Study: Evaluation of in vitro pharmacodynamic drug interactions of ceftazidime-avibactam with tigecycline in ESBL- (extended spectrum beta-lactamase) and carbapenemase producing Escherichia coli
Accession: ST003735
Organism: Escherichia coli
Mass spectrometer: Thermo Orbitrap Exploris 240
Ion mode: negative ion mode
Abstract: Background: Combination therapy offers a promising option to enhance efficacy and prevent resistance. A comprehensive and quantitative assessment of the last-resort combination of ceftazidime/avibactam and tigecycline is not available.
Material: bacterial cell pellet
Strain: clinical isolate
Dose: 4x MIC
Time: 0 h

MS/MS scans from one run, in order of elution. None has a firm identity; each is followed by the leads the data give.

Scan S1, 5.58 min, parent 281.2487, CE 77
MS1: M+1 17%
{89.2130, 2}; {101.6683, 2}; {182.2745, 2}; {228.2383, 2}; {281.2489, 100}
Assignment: The ion is C18H33O2-. This scan alone may not settle the call.

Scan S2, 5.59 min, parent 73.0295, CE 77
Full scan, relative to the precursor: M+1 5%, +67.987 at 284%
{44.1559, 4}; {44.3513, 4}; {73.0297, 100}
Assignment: The ion is C3H5O2-. This scan alone may not settle the call.

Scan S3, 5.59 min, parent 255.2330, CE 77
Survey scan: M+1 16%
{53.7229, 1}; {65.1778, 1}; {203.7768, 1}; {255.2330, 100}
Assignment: The ion is C16H31O2-. This scan alone may not settle the call.

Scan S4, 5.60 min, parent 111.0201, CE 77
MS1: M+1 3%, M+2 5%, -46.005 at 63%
{41.9986, 100} CNO-; {54.0829, 4}; {54.3445, 4}; {58.1214, 3}; {111.0201, 63} C4H3N2O2- precursor
Assignment: The ion is C4H3N2O2-. This scan alone may not settle the call.

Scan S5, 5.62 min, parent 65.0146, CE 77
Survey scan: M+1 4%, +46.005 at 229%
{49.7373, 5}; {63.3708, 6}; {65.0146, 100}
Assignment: The ion is C3HN2-. This scan alone may not settle the call.

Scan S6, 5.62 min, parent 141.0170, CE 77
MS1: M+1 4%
{59.0139, 100} C2H3O2-
Assignment: Best ion formula, uncertain: C4H6NaO4-. This ion alone may not settle the call.

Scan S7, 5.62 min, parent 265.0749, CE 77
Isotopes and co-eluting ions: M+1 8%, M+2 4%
{56.6410, 13}; {59.0140, 100} C2H3O2-; {67.1220, 11}; {71.4588, 13}; {72.3045, 13}; {76.6919, 12}; {81.7583, 11}; {96.9601, 15} HO4S-; {147.2567, 12}; {181.2498, 13}
Assignment: Best ion formula, uncertain: C10H17O6S-. This scan alone may not settle the call.

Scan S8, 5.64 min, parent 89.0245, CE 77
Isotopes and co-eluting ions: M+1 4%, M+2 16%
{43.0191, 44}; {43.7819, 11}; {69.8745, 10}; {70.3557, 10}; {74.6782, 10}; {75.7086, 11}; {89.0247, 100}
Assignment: The ion is C3H5O3-. This scan alone may not settle the call.
